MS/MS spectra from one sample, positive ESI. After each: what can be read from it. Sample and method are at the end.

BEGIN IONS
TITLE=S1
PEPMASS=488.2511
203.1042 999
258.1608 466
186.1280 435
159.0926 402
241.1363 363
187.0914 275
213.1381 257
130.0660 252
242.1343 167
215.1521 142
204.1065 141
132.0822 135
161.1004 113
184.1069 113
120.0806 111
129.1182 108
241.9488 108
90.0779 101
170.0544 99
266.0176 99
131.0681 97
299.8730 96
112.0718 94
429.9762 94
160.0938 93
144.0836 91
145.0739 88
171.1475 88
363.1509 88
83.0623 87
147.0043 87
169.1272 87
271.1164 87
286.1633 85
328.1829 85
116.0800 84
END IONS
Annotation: Tentative composition C24H34N5O6+. RT = 3.1 min.
Chance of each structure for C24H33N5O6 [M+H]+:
0.08 CC(C)C(NC(=O)C(N)Cc1c[nH]c2ccccc12)C(=O)N1CCCC1C(=O)NC(CO)C(=O)O (in silico)
0.03 CC(C)C(NC(=O)C(N)Cc1c[nH]c2ccccc12)C(=O)NC(CO)C(=O)N1CCCC1C(=O)O (in silico)
0.89 other
Peak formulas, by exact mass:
120.0806 = C8H10N+
130.0660 = C9H8N+
147.0043 = C3H3N2O5+
159.0926 = C10H11N2+
170.0544 = C6H8N3O3+
184.1069 = C8H14N3O2+
186.1280 = C13H16N+
203.1042 = C11H13N3O+•
213.1381 = C14H17N2+
242.1343 = C7H20N3O6+
258.1608 = C15H20N3O+
286.1633 = C14H24NO5+
328.1829 = C22H22N3+ loss of C2H12N2O6

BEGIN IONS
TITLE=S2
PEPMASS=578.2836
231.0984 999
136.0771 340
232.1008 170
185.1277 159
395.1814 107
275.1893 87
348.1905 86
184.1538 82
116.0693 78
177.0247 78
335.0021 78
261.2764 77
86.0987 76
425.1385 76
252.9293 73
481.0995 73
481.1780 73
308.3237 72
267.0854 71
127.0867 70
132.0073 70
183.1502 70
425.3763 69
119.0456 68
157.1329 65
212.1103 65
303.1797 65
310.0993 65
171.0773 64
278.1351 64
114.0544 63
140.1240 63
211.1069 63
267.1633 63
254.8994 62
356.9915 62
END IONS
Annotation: Tentative composition C27H40N5O9+. A better scan would help confirm this. RT = 3.2 min.
Chance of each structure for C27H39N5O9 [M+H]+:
0.07 CC(C)CC(NC(=O)C(C)N)C(=O)NC(Cc1ccc(O)cc1)C(=O)N1CCCC1C(=O)NC(CC(=O)O)C(=O)O (in silico)
0.03 CC(C)CC(NC(=O)C(CC(=O)O)NC(=O)C(N)Cc1ccc(O)cc1)C(=O)NC(C)C(=O)N1CCCC1C(=O)O
0.90 other
Peak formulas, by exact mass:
114.0544 = C5H8NO2+
119.0456 = C3H7N2O3+
127.0867 = C6H11N2O+
157.1329 = C8H17N2O+
171.0773 = C7H11N2O3+
183.1502 = C10H19N2O+
185.1277 = C9H17N2O2+
211.1069 = C10H15N2O3+
231.0984 = C9H15N2O5+
278.1351 = C10H20N3O6+
348.1905 = C18H26N3O4+
395.1814 = C19H27N2O7+ loss of C8H13N3O2

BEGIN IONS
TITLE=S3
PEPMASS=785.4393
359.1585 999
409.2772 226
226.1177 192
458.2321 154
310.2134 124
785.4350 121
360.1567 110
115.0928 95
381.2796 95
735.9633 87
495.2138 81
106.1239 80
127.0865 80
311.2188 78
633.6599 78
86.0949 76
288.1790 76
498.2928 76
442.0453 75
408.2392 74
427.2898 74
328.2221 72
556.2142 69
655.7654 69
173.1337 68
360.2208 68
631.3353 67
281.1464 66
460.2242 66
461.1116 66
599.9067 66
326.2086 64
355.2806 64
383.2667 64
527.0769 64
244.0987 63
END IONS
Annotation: Ion C35H61N8O12+, likely [M+H]+ of C35H60N8O12; structure open. A better scan would help confirm this. RT = 3.4 min.
Peak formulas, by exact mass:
127.0865 = C6H11N2O+
226.1177 = C10H16N3O3+
355.2806 = C17H35N6O2+
460.2242 = C15H34N5O11+
461.1116 = C16H21N4O12+
556.2142 = C24H34N3O12+
785.4350 = C35H61N8O12+ precursor

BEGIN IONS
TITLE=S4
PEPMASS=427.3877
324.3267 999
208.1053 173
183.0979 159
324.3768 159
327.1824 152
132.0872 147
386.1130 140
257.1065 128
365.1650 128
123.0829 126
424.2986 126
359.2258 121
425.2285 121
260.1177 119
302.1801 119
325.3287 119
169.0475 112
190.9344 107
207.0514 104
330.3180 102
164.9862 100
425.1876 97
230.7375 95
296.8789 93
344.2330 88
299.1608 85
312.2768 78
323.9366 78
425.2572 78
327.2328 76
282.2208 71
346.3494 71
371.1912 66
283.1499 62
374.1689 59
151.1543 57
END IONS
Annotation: Tentative composition C25H51N2O3+. A better scan would help confirm this. Much of the strong signal is not assigned to this ion. RT = 7.1 min

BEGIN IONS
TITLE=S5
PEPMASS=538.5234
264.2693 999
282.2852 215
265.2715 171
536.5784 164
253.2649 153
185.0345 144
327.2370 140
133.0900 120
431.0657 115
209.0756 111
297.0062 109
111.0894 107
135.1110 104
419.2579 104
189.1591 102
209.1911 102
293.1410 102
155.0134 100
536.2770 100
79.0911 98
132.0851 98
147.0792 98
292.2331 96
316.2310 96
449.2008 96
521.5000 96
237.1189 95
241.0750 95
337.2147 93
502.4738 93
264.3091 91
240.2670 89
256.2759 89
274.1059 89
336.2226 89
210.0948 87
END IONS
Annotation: Ion formula C34H68NO3+; adduct and structure open. A better scan would help confirm this. Much of the strong signal is not assigned to this ion. RT = 8.5 min

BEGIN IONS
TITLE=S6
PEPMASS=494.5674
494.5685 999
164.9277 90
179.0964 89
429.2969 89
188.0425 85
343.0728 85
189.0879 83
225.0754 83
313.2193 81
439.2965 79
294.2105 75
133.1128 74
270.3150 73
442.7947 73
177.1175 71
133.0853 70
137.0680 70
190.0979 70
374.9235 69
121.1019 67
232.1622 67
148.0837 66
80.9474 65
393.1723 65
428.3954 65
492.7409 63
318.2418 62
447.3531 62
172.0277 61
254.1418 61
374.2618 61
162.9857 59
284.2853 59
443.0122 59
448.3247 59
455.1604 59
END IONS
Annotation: Tentative composition C34H72N+. A better scan would help confirm this. RT = 8.6 min

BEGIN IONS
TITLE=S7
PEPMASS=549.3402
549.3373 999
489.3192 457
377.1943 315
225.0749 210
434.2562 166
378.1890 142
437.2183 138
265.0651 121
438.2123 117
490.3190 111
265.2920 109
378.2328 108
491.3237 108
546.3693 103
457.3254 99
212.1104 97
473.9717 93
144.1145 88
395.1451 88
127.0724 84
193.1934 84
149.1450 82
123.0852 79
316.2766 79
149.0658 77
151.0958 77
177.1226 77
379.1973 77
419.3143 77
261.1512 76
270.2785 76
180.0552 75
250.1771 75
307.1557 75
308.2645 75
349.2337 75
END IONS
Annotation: Tentative composition C29H50NaO8+. A better scan would help confirm this. RT = 9.1 min

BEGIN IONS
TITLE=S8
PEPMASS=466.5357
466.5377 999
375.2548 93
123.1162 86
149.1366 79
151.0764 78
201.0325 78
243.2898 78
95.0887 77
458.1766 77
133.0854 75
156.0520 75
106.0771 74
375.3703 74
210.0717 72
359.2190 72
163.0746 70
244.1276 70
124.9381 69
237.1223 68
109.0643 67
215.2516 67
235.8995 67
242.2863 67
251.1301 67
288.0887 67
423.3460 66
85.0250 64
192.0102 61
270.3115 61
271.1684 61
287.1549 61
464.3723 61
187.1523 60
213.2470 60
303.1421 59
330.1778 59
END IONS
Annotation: Tentative composition C32H68N+. RT = 9.5 min

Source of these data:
Organism or sample type: Pseudomonas aeruginosa
MS platform: maXis
Treatment: no bicarbonate (control)
Strain: PAO1
Dataset: Bicarbonate and Pseudomonas 3D
Keywords: 3D Microbial culture
Accession: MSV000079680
